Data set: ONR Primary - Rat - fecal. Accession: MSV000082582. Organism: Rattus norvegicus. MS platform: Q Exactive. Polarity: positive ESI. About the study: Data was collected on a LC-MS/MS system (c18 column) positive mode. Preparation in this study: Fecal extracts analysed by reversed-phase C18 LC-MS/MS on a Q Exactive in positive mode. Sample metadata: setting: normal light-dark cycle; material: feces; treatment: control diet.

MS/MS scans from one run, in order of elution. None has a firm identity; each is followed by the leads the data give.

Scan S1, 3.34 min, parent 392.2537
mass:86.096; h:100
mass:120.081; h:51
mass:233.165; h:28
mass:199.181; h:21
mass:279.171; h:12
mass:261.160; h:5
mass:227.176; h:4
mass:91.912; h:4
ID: Tentatively Leu-Leu-Phe, CC(C)CC(N)C(=O)NC(CC(C)C)C(=O)NC(Cc1ccccc1)C(=O)O or a related isomer (C21H33N3O4, [M+H]+). Likely class: Polypeptides. (p = 0.52).
Fragment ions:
  86.096 = C5H12N+
  120.081 = C8H10N+
  199.181 = C11H23N2O+
  227.176 = C12H23N2O2+
  233.165 = C14H21N2O+
  261.160 = C15H21N2O2+
  279.171 = C15H23N2O3+
Possible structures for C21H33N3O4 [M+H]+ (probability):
  21% Leu-Leu-Phe, CC(C)CC(N)C(=O)NC(CC(C)C)C(=O)NC(Cc1ccccc1)C(=O)O
  5% Ile-Leu-Phe, CCC(C)C(N)C(=O)NC(CC(C)C)C(=O)NC(Cc1ccccc1)C(=O)O
  5% Leu-Ile-Phe, CCC(C)C(NC(=O)C(N)CC(C)C)C(=O)NC(Cc1ccccc1)C(=O)O
  4% Ile-Ile-Phe, CCC(C)C(N)C(=O)NC(C(=O)NC(Cc1ccccc1)C(=O)O)C(C)CC
  65% not listed

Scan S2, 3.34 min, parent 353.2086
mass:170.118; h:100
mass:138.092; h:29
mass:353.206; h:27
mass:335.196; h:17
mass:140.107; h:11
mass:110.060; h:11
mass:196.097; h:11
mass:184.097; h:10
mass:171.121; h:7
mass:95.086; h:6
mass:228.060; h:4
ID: Small ions: 170.118 C9H16NO2+, 140.107 C8H14NO+, 138.092 C8H12NO+, 110.060 C6H8NO+, 95.086 C7H11+.

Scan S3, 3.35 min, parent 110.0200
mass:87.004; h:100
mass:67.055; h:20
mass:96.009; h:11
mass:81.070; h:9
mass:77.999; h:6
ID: Reads as magnesium adduct ion (MgC2H4N3O+). A better scan would help confirm this. (p = 0.90)

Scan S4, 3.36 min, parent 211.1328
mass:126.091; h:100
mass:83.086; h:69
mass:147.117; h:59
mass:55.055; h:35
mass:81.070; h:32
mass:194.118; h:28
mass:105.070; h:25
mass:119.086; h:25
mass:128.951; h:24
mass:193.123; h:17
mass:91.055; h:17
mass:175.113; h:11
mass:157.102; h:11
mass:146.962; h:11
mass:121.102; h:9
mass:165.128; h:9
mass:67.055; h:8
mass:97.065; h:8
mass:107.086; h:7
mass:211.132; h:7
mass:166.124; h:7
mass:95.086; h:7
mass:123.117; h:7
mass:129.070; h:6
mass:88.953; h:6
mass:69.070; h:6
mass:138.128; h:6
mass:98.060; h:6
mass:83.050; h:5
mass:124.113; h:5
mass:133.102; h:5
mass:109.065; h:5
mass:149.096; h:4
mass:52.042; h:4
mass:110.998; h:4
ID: Ion formula C12H19O3+; adduct and structure open. (p = 1.00).
Fragment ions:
  55.055 = C4H7+
  67.055 = C5H7+
  69.070 = C5H9+
  81.070 = C6H9+
  83.050 = C5H7O+
  83.086 = C6H11+
  91.055 = C7H7+
  95.086 = C7H11+
  97.065 = C6H9O+
  105.070 = C8H9+
  107.086 = C8H11+
  109.065 = C7H9O+
  119.086 = C9H11+ loss of C3H8O3
  121.102 = C9H13+ loss of C3H6O3
  123.117 = C9H15+ loss of C3H4O3
  129.070 = C10H9+ loss of C2H10O3
  133.102 = C10H13+ loss of C2H6O3
  147.117 = C11H15+ loss of CH2O2 + H2O
  149.096 = C10H13O+ loss of C2H6O2
  157.102 = C12H13+ loss of 3 H2O
  165.128 = C11H17O+ loss of CH2O2
  175.113 = C12H15O+ loss of 2 H2O
  193.123 = C12H17O2+ loss of H2O
  211.132 = precursor

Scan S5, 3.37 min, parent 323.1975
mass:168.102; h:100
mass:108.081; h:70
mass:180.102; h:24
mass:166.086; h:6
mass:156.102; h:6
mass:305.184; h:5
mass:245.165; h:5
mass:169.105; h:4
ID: Best ion formula, uncertain: C17H27N2O4+. (p = 0.64).
Fragment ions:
  108.081 = C7H10N+
  156.102 = C8H14NO2+
  166.086 = C9H12NO2+
  168.102 = C9H14NO2+
  180.102 = C10H14NO2+
  245.165 = C15H21N2O+ loss of C2H6O3

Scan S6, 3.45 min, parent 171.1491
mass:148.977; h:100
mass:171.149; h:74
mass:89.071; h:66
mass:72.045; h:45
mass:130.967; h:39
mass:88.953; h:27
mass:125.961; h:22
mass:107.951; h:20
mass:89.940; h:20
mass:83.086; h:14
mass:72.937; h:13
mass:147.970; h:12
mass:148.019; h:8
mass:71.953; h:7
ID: Best ion formula, uncertain: C9H19N2O+. Some main peaks are unassigned, so the spectrum may be mixed.

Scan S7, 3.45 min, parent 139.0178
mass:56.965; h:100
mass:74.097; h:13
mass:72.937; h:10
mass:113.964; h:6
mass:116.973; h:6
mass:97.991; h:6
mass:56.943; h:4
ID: Reads as inorganic or metal-containing ion. (p = 0.80)

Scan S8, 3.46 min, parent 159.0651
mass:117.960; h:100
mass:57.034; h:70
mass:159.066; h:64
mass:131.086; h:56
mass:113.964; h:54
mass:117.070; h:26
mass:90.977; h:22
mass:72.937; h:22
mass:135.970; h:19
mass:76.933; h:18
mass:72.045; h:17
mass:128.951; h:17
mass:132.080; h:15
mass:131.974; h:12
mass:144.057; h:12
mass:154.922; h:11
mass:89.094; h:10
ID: Best ion formula, uncertain: C7H11O4+. A better scan would help confirm this.

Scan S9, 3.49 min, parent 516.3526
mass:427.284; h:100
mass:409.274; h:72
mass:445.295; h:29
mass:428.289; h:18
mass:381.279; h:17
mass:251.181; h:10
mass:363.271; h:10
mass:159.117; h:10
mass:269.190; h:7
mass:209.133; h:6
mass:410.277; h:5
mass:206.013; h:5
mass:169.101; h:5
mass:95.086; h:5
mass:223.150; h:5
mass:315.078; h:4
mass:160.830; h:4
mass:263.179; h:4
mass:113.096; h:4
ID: Likely formula C27H46O8 ([M+NH4]+, ion C27H50NO8+). Likely class: Steroids and steroid derivatives. (p = 0.87).
Fragment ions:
  95.086 = C7H11+
  113.096 = C7H13O+
  159.117 = C12H15+
  169.101 = C13H13+
  209.133 = C16H17+
  263.179 = C20H23+
  269.190 = C19H25O+
  381.279 = C26H37O2+
  427.284 = C27H39O4+ loss of H11NO4
  445.295 = C27H41O5+ loss of H9NO3

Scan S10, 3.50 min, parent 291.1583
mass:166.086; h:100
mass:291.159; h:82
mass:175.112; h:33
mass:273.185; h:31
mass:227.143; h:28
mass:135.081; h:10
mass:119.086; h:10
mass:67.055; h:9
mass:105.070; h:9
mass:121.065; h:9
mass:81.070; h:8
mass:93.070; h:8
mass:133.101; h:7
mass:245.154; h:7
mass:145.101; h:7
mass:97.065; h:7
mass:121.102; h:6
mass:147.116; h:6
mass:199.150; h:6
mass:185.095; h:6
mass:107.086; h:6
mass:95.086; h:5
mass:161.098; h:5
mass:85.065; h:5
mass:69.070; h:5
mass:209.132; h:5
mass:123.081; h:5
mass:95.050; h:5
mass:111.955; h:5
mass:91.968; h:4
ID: Best ion formula, uncertain: C17H23O4+.

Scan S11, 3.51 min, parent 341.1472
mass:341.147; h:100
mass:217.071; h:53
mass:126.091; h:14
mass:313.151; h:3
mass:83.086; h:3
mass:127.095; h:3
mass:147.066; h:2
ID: Best ion formula, uncertain: C17H22N2NaO4+. A better scan would help confirm this. (p = 0.76).
Fragment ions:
  83.086 = C6H11+
  126.091 = C7H12NO+
  147.066 = C6H11O4+
  217.071 = C10H12NNaO3+•
  341.147 = precursor

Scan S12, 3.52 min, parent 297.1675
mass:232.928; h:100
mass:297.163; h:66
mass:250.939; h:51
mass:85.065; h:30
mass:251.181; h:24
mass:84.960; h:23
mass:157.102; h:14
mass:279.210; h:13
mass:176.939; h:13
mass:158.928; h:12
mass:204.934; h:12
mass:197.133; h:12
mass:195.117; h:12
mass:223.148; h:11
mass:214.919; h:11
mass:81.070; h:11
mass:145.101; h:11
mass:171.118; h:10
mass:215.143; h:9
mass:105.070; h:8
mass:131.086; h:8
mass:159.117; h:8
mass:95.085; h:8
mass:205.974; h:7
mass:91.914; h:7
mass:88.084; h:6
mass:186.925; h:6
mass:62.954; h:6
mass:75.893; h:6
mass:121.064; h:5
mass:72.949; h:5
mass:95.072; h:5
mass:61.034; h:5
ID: Reads as inorganic or metal-containing ion. A better scan would help confirm this. (p = 0.78)

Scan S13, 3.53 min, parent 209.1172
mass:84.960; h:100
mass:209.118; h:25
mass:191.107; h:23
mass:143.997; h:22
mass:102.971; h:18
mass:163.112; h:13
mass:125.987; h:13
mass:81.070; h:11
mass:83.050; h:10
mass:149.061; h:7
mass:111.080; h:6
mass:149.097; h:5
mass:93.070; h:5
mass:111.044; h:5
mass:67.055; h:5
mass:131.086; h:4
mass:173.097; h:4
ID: Ion formula C12H17O3+; adduct and structure open. Some main peaks are unassigned, so the spectrum may be mixed.

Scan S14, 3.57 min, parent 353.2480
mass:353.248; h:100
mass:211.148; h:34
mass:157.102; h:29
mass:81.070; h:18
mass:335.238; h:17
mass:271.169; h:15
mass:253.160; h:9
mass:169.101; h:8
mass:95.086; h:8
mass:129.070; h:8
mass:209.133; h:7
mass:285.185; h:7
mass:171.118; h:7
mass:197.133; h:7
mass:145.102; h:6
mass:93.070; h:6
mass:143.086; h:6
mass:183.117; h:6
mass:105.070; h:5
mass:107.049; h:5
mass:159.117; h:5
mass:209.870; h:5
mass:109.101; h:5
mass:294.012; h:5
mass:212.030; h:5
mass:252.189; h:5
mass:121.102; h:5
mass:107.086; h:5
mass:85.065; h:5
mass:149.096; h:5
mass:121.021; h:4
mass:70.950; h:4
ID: Best ion formula, uncertain: C24H33O2+. Likely class: Steroids and steroid derivatives. (p = 0.78).
Fragment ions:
  81.070 = C6H9+
  85.065 = C5H9O+
  93.070 = C7H9+
  95.086 = C7H11+
  105.070 = C8H9+
  107.049 = C7H7O+
  107.086 = C8H11+
  109.101 = C8H13+
  121.102 = C9H13+
  129.070 = C10H9+
  143.086 = C11H11+
  145.102 = C11H13+
  149.096 = C10H13O+
  157.102 = C12H13+
  159.117 = C12H15+
  169.101 = C13H13+
  171.118 = C13H15+
  183.117 = C14H15+
  197.133 = C15H17+
  209.133 = C16H17+
  211.148 = C16H19+
  271.169 = C18H23O2+ loss of C6H10
  285.185 = C19H25O2+ loss of C5H8
  335.238 = C24H31O+ loss of H2O
  353.248 = precursor

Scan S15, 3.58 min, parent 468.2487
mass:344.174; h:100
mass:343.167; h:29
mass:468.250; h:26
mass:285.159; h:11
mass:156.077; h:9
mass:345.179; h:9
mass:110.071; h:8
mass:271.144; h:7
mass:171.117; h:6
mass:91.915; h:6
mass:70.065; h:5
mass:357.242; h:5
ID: Best ion formula, uncertain: C26H34N3O5+. Possibly formed in the source. (p = 0.67).
Fragment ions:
  70.065 = C4H8N+
  110.071 = C5H8N3+
  156.077 = C6H10N3O2+
  171.117 = C13H15+
  271.144 = C16H19N2O2+
  285.159 = C17H21N2O2+
  344.174 = C19H24N2O4+•
  357.242 = C23H33O3+
  468.250 = precursor

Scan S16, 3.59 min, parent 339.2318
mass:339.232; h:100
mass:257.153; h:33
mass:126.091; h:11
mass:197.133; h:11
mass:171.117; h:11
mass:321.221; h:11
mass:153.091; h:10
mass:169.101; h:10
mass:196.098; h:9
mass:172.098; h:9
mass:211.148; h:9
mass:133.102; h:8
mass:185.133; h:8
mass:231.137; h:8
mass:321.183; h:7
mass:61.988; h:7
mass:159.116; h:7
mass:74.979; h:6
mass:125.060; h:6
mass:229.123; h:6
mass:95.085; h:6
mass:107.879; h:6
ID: Best ion formula, uncertain: C23H31O2+. (p = 0.84).
Fragment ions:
  95.085 = C7H11+
  125.060 = C7H9O2+
  133.102 = C10H13+
  153.091 = C9H13O2+
  159.116 = C12H15+
  169.101 = C13H13+
  171.117 = C13H15+
  185.133 = C14H17+
  197.133 = C15H17+
  211.148 = C16H19+
  229.123 = C15H17O2+
  257.153 = C17H21O2+ loss of C6H10
  321.221 = C23H29O+ loss of H2O
  339.232 = precursor
Possible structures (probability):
  13% C=C1C=C2CCC3C(=CCC4(C)C3CCC43CCC(=O)O3)C2(C)CC1 as [M+H]+
  9% C=C1C=C2CC(C)C3C(=CCC4C3CCC43CCC(=O)O3)C2(C)CC1 as [M+H]+
  6% Calcitroate, C=C1C(=CC=C2CCCC3(C)C2CCC3C(C)CC(=O)O)CC(O)CC1O as [M+H-2H2O]+
  6% C=CC1CC2=CC(=O)CCC2C2CCC3(C)C(CCC34C=CCO4)C12 as [M+H]+
  66% not listed
